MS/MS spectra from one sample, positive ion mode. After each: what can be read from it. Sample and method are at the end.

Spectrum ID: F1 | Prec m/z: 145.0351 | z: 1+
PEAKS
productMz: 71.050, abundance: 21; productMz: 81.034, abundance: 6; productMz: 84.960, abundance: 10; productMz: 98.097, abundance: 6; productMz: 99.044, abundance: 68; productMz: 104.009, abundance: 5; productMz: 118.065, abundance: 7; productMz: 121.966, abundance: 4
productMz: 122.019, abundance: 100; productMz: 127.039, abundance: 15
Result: No confident match or formula. Retention time: 100 s.

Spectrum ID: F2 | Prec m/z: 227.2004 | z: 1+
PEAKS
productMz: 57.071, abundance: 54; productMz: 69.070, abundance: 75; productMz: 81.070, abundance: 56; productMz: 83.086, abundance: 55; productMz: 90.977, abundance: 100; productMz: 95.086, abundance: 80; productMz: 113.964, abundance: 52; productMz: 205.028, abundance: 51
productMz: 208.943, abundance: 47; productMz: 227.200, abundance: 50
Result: Low-mass fragments fit 95.086 C7H11+, 83.086 C6H11+, 81.070 C6H9+, 69.070 C5H9+. Retention time: 101 s.

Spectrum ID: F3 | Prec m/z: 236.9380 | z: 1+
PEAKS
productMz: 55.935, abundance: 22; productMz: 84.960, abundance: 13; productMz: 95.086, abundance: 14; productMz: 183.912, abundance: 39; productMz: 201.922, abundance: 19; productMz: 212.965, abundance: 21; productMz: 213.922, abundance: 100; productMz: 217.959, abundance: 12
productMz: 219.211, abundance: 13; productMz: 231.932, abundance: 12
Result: Likely inorganic or metal-containing ion. This scan alone may not settle the call. Retention time: 101 s.

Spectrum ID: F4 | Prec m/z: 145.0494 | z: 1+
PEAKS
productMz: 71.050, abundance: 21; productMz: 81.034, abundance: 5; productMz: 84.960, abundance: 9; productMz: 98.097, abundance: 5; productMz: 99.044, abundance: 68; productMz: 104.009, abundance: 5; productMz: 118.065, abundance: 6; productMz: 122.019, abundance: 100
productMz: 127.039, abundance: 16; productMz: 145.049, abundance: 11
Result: The ion is C6H9O4+. Retention time: 103 s.
Peaks: 145.049 precursor; 127.039 C6H7O3+ loss of H2O; 99.044 C5H7O2+ loss of CH2O2; 81.034 C5H5O+ loss of CH2O2 + H2O; 71.050 C4H7O+ loss of C2H2O3

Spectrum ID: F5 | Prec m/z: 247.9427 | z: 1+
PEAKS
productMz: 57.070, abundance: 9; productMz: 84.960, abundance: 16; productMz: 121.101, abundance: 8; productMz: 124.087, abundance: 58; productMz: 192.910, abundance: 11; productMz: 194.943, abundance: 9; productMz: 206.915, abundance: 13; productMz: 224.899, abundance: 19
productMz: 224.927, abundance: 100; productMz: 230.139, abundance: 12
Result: Likely inorganic or metal-containing ion. Retention time: 105 s.

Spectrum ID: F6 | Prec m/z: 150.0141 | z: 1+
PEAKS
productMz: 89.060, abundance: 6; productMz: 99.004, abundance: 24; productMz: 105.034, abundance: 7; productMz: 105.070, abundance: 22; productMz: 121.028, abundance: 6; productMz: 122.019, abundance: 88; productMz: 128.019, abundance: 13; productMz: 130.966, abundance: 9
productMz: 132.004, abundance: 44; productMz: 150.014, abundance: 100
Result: Mass differences fit H2O to 132.004, CO to 122.019. Retention time: 105 s.

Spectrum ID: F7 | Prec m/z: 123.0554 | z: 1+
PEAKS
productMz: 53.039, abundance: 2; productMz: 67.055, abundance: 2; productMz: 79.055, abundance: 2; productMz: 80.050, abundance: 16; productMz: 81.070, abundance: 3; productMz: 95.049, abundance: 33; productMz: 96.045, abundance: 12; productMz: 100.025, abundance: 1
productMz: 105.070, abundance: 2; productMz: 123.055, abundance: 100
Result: The ion is C6H7N2O+. Retention time: 106 s.

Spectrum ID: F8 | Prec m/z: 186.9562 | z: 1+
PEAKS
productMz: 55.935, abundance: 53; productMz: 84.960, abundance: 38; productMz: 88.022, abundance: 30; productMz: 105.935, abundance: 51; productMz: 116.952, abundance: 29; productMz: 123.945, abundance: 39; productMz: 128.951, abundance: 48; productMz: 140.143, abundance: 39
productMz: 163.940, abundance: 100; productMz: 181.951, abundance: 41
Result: Likely inorganic or metal-containing ion. Retention time: 107 s.

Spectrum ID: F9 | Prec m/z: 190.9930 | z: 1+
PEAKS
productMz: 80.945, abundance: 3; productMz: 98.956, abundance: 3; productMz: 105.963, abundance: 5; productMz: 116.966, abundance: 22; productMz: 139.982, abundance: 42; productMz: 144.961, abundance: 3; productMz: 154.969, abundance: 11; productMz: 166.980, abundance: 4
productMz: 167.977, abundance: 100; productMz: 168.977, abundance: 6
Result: Likely inorganic or metal-containing ion. Retention time: 108 s.

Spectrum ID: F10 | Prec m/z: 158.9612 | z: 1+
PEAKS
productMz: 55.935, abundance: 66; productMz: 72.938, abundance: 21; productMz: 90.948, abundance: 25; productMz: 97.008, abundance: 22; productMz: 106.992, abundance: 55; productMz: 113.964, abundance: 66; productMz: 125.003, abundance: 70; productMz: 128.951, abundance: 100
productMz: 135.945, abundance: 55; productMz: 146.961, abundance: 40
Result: Likely inorganic or metal-containing ion. Retention time: 109 s.

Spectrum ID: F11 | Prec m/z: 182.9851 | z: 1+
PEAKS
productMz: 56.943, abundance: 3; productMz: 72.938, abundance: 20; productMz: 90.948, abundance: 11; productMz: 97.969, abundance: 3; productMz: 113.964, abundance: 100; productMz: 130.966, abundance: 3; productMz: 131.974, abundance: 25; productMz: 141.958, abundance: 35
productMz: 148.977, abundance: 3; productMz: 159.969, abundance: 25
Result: Likely inorganic or metal-containing ion. Retention time: 110 s.

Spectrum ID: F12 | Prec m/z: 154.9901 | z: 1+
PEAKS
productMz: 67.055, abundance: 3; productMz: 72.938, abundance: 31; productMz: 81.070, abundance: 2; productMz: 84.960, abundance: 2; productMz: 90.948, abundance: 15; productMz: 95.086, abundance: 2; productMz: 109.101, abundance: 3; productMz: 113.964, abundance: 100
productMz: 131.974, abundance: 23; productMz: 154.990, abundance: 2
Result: Likely inorganic or metal-containing ion. Retention time: 110 s.

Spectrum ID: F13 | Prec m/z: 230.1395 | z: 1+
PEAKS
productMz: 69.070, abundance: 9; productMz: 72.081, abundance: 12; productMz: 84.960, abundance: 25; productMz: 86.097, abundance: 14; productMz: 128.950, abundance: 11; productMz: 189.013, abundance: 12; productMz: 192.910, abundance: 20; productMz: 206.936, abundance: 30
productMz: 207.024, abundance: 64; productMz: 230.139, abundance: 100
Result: Tentative composition C11H20NO4+. This scan alone may not settle the call. Retention time: 112 s.

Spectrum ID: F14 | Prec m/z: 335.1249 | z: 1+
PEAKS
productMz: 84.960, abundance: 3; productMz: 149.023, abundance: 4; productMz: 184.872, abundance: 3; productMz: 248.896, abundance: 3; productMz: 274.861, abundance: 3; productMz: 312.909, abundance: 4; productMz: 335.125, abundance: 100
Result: Tentative composition C19H20NaO4+. This scan alone may not settle the call. Retention time: 113 s.

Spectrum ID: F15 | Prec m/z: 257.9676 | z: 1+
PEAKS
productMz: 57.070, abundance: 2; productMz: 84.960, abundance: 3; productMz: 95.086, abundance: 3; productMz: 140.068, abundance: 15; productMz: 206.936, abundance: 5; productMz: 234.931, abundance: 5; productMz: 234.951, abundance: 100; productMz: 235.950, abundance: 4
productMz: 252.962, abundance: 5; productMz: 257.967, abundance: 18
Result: Likely inorganic or metal-containing ion. Retention time: 113 s.

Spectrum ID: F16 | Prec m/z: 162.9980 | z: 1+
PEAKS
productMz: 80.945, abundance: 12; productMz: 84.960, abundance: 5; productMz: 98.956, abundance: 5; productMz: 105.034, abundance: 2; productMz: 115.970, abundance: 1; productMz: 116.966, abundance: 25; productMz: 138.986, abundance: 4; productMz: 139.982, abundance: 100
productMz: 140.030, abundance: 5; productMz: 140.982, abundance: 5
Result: Likely inorganic or metal-containing ion. Retention time: 114 s.

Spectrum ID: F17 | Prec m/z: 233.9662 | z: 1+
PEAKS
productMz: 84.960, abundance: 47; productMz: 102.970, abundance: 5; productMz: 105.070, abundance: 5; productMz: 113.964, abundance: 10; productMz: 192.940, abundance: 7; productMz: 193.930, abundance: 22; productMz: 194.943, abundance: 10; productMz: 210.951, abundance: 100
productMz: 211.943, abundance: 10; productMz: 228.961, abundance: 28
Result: Likely inorganic or metal-containing ion. Retention time: 116 s.

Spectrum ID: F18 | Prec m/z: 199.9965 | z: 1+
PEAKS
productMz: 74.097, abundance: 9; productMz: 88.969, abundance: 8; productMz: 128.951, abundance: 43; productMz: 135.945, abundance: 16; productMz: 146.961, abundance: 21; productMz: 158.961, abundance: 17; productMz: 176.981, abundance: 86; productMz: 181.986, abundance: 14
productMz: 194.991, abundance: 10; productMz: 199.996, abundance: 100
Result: Likely inorganic or metal-containing ion. Retention time: 117 s.

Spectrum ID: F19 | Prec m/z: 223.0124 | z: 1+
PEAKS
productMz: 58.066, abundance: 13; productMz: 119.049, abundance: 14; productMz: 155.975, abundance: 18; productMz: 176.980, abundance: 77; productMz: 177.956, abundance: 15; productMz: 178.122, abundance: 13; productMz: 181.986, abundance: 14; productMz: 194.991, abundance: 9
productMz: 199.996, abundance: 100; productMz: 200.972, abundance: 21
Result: Mass differences fit C2H7N to 177.956. Retention time: 117 s.

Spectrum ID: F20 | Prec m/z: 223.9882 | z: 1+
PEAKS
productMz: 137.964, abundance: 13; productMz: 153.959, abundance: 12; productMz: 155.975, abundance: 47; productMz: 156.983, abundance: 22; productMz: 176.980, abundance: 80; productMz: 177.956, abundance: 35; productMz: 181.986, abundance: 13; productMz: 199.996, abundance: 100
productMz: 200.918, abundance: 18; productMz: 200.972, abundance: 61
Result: Likely inorganic or metal-containing ion. Retention time: 120 s.

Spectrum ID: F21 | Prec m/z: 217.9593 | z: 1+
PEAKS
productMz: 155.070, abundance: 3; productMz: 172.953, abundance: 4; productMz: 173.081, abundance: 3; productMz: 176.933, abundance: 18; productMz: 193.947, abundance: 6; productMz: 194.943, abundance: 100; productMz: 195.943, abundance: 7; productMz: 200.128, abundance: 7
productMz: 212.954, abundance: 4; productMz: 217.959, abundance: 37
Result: Likely inorganic or metal-containing ion. Retention time: 121 s.

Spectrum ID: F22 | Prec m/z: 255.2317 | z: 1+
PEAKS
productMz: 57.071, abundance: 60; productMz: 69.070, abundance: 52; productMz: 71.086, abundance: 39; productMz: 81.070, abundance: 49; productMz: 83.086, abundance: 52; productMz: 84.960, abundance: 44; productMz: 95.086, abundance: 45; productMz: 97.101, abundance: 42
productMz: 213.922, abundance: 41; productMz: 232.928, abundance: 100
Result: The ion is C16H31O2+. Retention time: 124 s.
Peaks: 97.101 C7H13+ loss of C9H18O2; 95.086 C7H11+ loss of C9H20O2; 83.086 C6H11+ loss of C10H20O2; 81.070 C6H9+ loss of C10H22O2; 71.086 C5H11+ loss of C11H20O2; 69.070 C5H9+ loss of C11H22O2; 57.071 C4H9+ loss of C12H22O2

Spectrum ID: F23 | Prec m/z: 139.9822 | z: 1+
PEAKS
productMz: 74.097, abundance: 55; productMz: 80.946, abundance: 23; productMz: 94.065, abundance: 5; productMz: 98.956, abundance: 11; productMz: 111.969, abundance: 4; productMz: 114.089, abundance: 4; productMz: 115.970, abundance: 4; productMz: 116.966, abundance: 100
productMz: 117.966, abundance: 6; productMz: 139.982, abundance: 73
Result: Likely inorganic or metal-containing ion. This scan alone may not settle the call. Retention time: 125 s.

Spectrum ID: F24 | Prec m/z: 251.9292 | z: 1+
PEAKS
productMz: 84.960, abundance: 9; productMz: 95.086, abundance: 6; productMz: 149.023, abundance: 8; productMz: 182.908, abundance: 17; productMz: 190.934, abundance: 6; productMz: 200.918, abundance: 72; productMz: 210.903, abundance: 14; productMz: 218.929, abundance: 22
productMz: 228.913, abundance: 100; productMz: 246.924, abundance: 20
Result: Likely inorganic or metal-containing ion. Retention time: 126 s.

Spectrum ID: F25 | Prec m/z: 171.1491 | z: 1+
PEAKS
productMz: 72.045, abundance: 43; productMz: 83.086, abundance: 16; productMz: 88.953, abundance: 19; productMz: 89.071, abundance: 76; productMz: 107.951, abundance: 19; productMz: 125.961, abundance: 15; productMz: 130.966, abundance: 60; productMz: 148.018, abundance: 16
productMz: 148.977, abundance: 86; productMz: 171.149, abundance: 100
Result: Tentative composition C9H19N2O+. Retention time: 127 s.

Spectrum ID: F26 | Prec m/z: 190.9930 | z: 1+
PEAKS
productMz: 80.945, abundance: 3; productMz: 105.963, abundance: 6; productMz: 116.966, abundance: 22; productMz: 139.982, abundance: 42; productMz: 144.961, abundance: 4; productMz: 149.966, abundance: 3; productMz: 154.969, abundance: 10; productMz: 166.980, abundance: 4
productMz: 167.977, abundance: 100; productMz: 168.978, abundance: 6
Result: Likely inorganic or metal-containing ion. Retention time: 128 s.

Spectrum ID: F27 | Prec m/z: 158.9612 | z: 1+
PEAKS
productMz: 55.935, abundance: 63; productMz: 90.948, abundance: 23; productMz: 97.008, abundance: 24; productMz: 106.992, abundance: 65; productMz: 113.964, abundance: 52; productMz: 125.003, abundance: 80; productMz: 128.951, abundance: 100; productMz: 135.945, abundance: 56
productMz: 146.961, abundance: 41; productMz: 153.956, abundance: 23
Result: Likely inorganic or metal-containing ion. Retention time: 130 s.

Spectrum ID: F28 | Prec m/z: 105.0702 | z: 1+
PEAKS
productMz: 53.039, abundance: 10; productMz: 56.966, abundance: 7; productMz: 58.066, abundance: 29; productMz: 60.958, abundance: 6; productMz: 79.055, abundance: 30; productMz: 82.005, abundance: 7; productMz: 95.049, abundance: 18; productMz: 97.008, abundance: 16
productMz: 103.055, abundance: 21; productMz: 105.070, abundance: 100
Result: Low-mass fragments fit 103.055 C8H7+, 79.055 C6H7+. Retention time: 130 s.

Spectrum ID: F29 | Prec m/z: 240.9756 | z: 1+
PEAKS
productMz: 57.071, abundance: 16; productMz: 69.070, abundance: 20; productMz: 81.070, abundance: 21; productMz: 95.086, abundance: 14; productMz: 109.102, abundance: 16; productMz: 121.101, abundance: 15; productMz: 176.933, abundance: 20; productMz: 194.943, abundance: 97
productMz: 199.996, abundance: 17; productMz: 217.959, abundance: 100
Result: No annotation. Retention time: 131 s.

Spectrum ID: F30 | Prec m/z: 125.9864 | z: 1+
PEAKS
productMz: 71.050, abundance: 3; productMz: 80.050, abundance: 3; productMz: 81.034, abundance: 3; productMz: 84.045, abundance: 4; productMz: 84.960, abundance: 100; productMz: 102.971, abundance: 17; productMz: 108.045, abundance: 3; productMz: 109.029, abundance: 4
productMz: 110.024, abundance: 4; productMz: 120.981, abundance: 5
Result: Probably not a sample metabolite as such: calcium adduct ion, CaC3H4NO2+. Retention time: 132 s.

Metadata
Acquired on: Q Exactive
Preparation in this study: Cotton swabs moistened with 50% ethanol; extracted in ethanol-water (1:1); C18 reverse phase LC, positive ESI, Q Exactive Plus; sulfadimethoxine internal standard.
This injection: method: C18 positive ESI Q Exactive Plus; run type: standard
Data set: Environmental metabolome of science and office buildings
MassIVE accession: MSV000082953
